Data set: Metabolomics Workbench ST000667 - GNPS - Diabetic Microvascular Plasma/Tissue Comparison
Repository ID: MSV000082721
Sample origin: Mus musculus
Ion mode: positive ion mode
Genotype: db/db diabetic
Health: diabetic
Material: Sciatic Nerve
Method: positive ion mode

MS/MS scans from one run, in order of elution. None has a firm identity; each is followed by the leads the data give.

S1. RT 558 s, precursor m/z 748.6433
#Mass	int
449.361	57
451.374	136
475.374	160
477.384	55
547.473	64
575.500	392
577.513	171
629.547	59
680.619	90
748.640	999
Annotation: Best ion formula, uncertain: C46H86NO6+.

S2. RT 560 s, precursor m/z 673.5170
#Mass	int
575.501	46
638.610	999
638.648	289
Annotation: Reads as inorganic or metal-containing ion. Confidence 0.80.

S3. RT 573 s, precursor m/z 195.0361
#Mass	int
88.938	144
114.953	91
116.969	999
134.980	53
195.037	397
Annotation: Reads as inorganic or metal-containing ion. Confidence 0.80.

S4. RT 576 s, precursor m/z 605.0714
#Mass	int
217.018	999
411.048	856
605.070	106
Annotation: Formula candidates: C26H21O17+, score 0.40.

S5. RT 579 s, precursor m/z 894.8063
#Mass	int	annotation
575.497	71
577.516	999	C37H69O4+
603.530	538
605.545	41
859.765	225
877.780	177
894.798	449
Annotation: Best ion formula, uncertain: C55H108NO7+.

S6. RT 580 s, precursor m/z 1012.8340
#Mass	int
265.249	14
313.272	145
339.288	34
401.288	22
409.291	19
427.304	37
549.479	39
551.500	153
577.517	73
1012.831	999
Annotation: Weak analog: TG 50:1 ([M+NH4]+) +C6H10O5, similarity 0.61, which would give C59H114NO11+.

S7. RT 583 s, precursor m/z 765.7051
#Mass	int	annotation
465.391	180	C29H53O4+
466.396	259
491.407	264
492.411	480
494.426	71
549.484	73
550.487	214	C34H64NO4+
576.506	56
577.514	327
578.519	999	C36H68NO4+
Annotation: Best ion formula, uncertain: C47H93N2O5+. Another ion of the same compound would help confirm this. Confidence 0.88.

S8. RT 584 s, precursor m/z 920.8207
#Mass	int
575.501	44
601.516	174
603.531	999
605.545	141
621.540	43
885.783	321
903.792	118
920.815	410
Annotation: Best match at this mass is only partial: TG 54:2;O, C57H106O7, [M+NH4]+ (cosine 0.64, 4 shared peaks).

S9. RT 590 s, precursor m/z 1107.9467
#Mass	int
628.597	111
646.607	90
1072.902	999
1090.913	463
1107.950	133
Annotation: Best ion formula, uncertain: C66H127N2O10+. Another ion of the same compound would help confirm this.

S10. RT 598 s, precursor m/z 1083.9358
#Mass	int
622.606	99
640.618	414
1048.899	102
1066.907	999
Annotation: Best ion formula, uncertain: C64H127N2O10+. Another ion of the same compound would help confirm this.

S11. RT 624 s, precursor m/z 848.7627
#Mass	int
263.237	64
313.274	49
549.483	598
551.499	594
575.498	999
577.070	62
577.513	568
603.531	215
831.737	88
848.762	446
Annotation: Best ion formula, uncertain: C53H100NO6+. What was isolated is the M+2 isotope of that ion.

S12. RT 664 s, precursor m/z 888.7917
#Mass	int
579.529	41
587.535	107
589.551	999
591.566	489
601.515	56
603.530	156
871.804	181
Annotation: Best ion formula, uncertain: C56H106NO6+.

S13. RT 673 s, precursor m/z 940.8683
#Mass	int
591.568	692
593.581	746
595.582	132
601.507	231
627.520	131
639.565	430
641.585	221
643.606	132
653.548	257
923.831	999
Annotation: The ion is C61H114NO5+.

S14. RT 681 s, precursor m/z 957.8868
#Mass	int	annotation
59.064	57
577.516	151	C37H69O4+
605.548	176	C39H73O4+
633.579	163	C41H77O4+
635.596	181	C41H79O4+
658.570	21	C41H74N2O4+•
661.612	175	C43H81O4+
897.498	21
934.883	25
957.875	999
Annotation: Best ion formula, uncertain: C61H117N2O5+. Another ion of the same compound would help confirm this. Confidence 0.74.

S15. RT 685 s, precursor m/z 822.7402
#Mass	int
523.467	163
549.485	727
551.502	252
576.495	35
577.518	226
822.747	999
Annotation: Best ion formula, uncertain: C51H98NO6+.

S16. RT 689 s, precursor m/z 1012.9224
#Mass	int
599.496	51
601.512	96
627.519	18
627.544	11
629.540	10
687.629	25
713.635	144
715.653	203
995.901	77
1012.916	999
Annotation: Losses from the precursor: NH3 to 995.901. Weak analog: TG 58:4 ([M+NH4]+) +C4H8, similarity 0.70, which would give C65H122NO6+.

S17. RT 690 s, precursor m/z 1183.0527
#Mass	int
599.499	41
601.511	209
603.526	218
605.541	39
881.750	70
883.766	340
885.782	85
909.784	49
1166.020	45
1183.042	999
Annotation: The ion is C75H140NO8+.

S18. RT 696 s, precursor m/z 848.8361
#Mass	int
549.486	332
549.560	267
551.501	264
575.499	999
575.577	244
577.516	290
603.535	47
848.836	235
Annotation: Best ion formula, uncertain: C55H110NO4+. Another ion of the same compound would help confirm this.

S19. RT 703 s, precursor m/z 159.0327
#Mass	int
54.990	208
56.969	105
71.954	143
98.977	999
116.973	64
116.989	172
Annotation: Reads as inorganic or metal-containing ion. Confidence 0.80.

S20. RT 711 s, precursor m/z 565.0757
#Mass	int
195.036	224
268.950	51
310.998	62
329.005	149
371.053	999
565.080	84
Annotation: Formula candidates: C16H27N2O16P2+, score 0.09.

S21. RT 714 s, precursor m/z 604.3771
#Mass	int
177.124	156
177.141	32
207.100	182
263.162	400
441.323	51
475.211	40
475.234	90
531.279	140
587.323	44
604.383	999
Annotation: Formula candidates: C32H55NNaO8+, score 0.12.

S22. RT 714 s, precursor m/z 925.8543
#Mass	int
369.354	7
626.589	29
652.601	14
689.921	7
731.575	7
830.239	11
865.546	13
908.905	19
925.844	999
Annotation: The ion is C59H114NaO5+. Another ion of the same compound would help confirm this.

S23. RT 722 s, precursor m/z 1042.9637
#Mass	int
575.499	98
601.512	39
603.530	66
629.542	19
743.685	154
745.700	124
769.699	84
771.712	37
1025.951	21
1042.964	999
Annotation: Losses from the precursor: NH3 to 1025.951. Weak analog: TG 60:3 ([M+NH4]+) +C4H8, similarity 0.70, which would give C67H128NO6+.

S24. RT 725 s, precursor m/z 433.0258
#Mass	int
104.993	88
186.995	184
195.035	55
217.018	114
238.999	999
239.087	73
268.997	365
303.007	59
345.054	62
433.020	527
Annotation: Formula candidates: C11H16N4NaO9P2+, score 0.09.

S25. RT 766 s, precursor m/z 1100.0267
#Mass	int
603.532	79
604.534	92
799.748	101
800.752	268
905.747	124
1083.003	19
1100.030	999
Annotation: Best ion formula, uncertain: C71H136NO6+. Class: Glycerolipids. What was isolated is the M+1 isotope of that ion. Confidence 0.87.

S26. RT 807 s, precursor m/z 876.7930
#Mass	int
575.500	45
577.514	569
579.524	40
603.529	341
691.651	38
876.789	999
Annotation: Best ion formula, uncertain: C55H104NO6+. What was isolated is the M+2 isotope of that ion.

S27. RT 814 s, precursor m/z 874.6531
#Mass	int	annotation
575.499	999
577.514	603
601.516	775	C39H69O4+
603.529	209
689.638	906
857.749	129
874.645	557	precursor
Annotation: Best ion formula, uncertain: C48H93NO10P+. Confidence 0.69.

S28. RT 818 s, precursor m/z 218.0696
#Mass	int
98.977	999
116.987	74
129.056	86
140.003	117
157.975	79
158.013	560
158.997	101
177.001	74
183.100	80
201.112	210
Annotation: Probably not a sample metabolite as such: calcium adduct ion, CaC7H16NO4+. Confidence 0.62.

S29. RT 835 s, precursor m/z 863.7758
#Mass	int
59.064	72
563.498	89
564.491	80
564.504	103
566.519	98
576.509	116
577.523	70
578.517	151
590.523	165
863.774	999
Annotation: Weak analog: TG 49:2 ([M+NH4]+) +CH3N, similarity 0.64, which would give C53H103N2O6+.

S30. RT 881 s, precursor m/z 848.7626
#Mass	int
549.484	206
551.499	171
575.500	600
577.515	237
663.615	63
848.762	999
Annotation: Best ion formula, uncertain: C53H100NO6+.

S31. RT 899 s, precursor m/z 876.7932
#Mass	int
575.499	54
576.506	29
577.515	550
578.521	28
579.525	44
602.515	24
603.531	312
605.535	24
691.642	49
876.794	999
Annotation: Best ion formula, uncertain: C55H104NO6+. What was isolated is the M+2 isotope of that ion.

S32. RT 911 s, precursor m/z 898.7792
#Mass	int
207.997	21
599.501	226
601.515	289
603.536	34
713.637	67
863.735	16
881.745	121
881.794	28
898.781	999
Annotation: The ion is C57H104NO6+.

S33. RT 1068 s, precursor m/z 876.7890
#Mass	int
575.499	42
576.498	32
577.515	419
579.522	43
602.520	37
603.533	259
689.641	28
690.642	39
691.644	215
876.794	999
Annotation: Best ion formula, uncertain: C55H104NO6+. What was isolated is the M+2 isotope of that ion. Confidence 0.64.

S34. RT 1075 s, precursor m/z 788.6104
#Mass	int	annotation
184.074	65	C5H15NO4P+
603.531	999	C39H71O4+
788.611	320	precursor
Annotation: Best ion formula, uncertain: C44H87NO8P+. The call may need more than this one scan. Confidence 0.73.
